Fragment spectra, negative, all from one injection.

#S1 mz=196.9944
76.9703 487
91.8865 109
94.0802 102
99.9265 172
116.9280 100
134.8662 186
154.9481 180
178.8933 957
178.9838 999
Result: Reads as inorganic or metal-containing ion. The spectrum may be mixed. Eluted at 18.5 min. CE 77.

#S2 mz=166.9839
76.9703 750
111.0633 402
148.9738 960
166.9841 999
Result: Ion formula probably C4H7O3S2-. A better scan would help confirm this. Eluted at 18.5 min. CE 77.

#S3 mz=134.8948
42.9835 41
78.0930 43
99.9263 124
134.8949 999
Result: Reads as inorganic or metal-containing ion. A better scan would help confirm this. Eluted at 18.5 min. CE 77.

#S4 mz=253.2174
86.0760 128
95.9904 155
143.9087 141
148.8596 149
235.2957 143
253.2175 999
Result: The ion is C16H29O2-. Eluted at 18.5 min. CE 77.

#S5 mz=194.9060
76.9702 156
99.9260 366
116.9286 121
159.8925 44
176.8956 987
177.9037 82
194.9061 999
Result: Reads as inorganic or metal-containing ion. Eluted at 18.5 min. CE 77.

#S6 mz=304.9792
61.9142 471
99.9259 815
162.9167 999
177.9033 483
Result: Reads as inorganic or metal-containing ion. Eluted at 18.5 min. CE 77.

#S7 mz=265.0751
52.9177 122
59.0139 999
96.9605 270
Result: Fragment formulas: 96.9605 HO4S-, 59.0139 C2H3O2-. Ion formula probably C10H17O6S-. Eluted at 18.5 min. CE 77.

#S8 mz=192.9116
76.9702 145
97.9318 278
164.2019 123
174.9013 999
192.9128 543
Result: Reads as inorganic or metal-containing ion. A better scan would help confirm this. Eluted at 18.5 min. CE 77.

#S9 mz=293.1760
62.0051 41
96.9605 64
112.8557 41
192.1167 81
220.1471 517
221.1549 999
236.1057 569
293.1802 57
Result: [M-H]- of C17H26O4; probably CC(C)(C)C1=CC(O)(CCC(=O)O)C=C(C(C)(C)C)C1=O or a near isomer. Eluted at 18.5 min. CE 77.
Candidates for C17H26O4 [M-H]-, with the chance of each: CC(C)(C)C1=CC(O)(CCC(=O)O)C=C(C(C)(C)C)C1=O, p=44%; none of these, p=56%

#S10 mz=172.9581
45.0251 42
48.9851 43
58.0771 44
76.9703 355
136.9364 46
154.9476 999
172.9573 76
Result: Ion formula probably C2H5O5S2-. A better scan would help confirm this. Eluted at 18.5 min. CE 77.

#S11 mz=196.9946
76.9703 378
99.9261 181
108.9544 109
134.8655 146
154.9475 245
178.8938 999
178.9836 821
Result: Reads as inorganic or metal-containing ion. The spectrum may be mixed. Eluted at 18.5 min. CE 77.

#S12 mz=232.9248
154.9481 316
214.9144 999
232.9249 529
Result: Reads as inorganic or metal-containing ion. A better scan would help confirm this. Eluted at 18.5 min. CE 77.

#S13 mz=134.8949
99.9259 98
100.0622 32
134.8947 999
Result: Reads as inorganic or metal-containing ion. A better scan would help confirm this. Eluted at 18.5 min. CE 77.

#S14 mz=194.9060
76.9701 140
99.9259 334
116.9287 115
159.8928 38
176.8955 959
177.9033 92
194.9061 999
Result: Reads as inorganic or metal-containing ion. Eluted at 18.5 min. CE 77.

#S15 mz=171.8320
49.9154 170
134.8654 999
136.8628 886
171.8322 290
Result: Reads as inorganic or metal-containing ion. A better scan would help confirm this. Eluted at 18.5 min. CE 77.

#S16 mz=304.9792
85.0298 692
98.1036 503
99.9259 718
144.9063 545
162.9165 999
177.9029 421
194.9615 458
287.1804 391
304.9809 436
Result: Reads as inorganic or metal-containing ion. Eluted at 18.5 min. CE 77.

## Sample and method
Organism or sample type: Escherichia coli
Instrument: Thermo Orbitrap Exploris 240
Sample: dose: 4x MIC; material: bacterial cell pellet; time: 2 h; strain: clinical isolate
Dataset: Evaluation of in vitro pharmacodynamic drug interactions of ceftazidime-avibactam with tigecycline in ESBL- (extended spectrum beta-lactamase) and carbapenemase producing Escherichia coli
